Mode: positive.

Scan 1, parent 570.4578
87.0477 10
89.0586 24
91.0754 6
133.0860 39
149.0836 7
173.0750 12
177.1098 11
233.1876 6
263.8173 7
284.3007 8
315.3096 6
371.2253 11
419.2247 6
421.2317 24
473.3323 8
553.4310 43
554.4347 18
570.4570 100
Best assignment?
Ion formula probably C29H64NO9+. Retention time: 8.6 min.

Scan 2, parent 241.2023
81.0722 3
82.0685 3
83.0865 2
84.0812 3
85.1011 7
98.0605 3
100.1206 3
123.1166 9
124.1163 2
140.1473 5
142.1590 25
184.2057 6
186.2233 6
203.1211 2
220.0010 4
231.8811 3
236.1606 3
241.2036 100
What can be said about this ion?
By mass alone: 142.1590 C9H20N+, 98.0605 C5H8NO+, 84.0812 C5H10N+. No confident formula. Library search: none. Retention time: 8.6 min.

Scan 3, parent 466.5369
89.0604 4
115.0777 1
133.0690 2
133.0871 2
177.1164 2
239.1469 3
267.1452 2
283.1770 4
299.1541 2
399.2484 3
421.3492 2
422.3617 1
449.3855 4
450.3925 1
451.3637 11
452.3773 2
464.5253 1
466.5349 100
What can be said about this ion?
Ion formula probably C32H68N+. This scan alone may not settle the call. Retention time: 8.8 min.

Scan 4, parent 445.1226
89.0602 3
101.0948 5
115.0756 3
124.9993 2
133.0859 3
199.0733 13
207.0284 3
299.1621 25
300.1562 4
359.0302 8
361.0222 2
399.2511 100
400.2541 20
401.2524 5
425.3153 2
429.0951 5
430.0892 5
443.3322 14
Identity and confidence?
Reads as siloxane background ion. This scan alone may not settle the call. Retention time: 8.7 min.

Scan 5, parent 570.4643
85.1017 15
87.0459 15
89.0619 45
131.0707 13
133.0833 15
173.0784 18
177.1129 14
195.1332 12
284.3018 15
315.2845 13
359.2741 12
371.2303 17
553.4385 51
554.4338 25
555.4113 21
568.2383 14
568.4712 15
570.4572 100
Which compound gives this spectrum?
Losses from the precursor: NH3 to 553.4385. By mass alone: 131.0707 C6H11O3+, 85.1017 C6H13+. No confident formula. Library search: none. Retention time: 8.7 min.

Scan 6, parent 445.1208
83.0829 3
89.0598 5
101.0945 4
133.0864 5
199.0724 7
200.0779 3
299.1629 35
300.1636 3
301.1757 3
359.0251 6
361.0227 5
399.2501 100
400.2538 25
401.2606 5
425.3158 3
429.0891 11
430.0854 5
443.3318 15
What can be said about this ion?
Ion formula probably C20H26KN2O5S+. This scan alone may not settle the call. Some main peaks are unassigned, so the spectrum may be mixed. Retention time: 8.6 min.

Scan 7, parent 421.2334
89.0609 1
127.1501 1
133.0851 1 C6H13O3+
146.9825 4 C2H5NaO4P+
149.0229 1
169.1993 1
195.1244 2
203.0469 2
221.0551 4 C6H15NaO5P+
223.1163 1
321.1437 11 C12H27NaO6P+
322.1420 2
403.3755 1
405.3581 1
406.3362 1
407.3415 2
419.2861 2
421.2321 100 precursor
What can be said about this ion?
[M+Na]+ of C18H39O7P; best candidate, uncertain: Tri(butoxyethyl)phosphate, CCCCOCCOP(=O)(OCCOCCCC)OCCOCCCC. Class: Organic phosphoric acids and derivatives. Retention time: 8.7 min.
Candidates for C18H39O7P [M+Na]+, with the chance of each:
Tri(butoxyethyl)phosphate, CCCCOCCOP(=O)(OCCOCCCC)OCCOCCCC, p=65%
not listed, p=35%

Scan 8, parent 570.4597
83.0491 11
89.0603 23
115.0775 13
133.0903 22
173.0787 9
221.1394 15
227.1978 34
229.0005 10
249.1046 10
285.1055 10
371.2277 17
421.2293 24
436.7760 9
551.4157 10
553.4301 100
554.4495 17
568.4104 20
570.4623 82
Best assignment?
Losses from the precursor: NH3 to 553.4301. By mass alone: 89.0603 C4H9O2+. Commonly read as 89.0603 (polyethylene glycol unit), though other structures fit. No confident formula. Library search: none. Retention time: 8.8 min.

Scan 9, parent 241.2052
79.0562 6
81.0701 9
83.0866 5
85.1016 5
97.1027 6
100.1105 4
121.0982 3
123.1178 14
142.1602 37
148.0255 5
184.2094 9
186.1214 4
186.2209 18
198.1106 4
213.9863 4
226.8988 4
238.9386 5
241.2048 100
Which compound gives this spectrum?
No confident formula. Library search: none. Retention time: 8.8 min.

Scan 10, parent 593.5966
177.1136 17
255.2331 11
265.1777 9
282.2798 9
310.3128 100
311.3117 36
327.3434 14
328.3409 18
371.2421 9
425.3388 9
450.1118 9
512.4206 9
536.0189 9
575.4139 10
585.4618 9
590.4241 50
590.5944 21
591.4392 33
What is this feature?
Likely formula C38H76N2O2 ([M+H]+, ion C38H77N2O2+). Retention time: 8.8 min.

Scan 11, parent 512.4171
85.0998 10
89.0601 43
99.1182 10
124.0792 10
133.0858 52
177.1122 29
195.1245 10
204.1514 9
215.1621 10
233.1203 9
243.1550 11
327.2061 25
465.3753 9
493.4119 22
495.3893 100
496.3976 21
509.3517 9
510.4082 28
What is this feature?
Losses from the precursor: NH3 to 495.3893. By mass alone: 89.0601 C4H9O2+. Commonly read as 89.0601 (polyethylene glycol unit), though other structures fit. No confident formula. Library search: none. Retention time: 8.6 min.

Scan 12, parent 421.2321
85.1004 2 C6H13+
86.1033 1
89.0595 1 C4H9O2+
127.1494 2
133.0896 1
146.9820 8 C2H5NaO4P+
149.0249 1
150.0194 1
195.1204 2
203.0417 2
221.0482 2
223.1167 2
280.2798 1
308.8076 1
321.1437 12 C12H27NaO6P+
322.1445 2
419.2813 4
421.2321 100 precursor
Best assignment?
[M+Na]+ of C18H39O7P; best candidate, uncertain: Tri(butoxyethyl)phosphate, CCCCOCCOP(=O)(OCCOCCCC)OCCOCCCC. This scan alone may not settle the call. Retention time: 8.7 min.
Candidates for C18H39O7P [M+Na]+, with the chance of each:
Tri(butoxyethyl)phosphate, CCCCOCCOP(=O)(OCCOCCCC)OCCOCCCC, p=60%
not listed, p=40%

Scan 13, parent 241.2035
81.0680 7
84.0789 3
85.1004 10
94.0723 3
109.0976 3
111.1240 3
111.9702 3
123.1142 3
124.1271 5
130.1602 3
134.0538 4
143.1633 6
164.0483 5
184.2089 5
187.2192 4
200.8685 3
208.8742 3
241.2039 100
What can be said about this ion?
No confident formula. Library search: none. Retention time: 8.8 min.

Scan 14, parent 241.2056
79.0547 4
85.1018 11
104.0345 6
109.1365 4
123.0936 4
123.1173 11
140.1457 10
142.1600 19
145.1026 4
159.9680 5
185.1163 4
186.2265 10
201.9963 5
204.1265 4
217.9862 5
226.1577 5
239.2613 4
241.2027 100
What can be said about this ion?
No confident formula. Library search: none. Retention time: 8.8 min.

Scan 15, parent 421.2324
85.1025 1
89.0607 2
113.1337 1
133.0850 1 C6H13O3+
146.9813 9 C2H5NaO4P+
149.0220 1
177.1126 1 C8H17O4+
195.1261 1
203.0445 3 C6H13NaO4P+
221.0544 6 C6H15NaO5P+
223.1188 1
321.1448 16 C12H27NaO6P+
322.1467 1
341.2669 1 C18H38NaO4+ loss of HPO3
406.7524 1
407.3409 3
419.2753 6
421.2325 100 precursor
What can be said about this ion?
Likely Tri(butoxyethyl)phosphate, CCCCOCCOP(=O)(OCCOCCCC)OCCOCCCC or a close isomer (C18H39O7P, [M+Na]+). Retention time: 8.8 min.
Candidates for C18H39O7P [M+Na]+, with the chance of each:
Tri(butoxyethyl)phosphate, CCCCOCCOP(=O)(OCCOCCCC)OCCOCCCC, p=32%
tris[2-(2-methylpropoxy)ethyl] phosphate, CC(C)COCCOP(=O)(OCCOCC(C)C)OCCOCC(C)C, p=12%
tris[2-[(2-methylpropan-2-yl)oxy]ethyl] phosphate, CC(C)(C)OCCOP(=O)(OCCOC(C)(C)C)OCCOC(C)(C)C, p=7%
not listed, p=49%

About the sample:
Acquired on: maXis
Study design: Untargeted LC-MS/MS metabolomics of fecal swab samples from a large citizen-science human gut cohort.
Run type: blank
Title: AmericanGut3K dataset
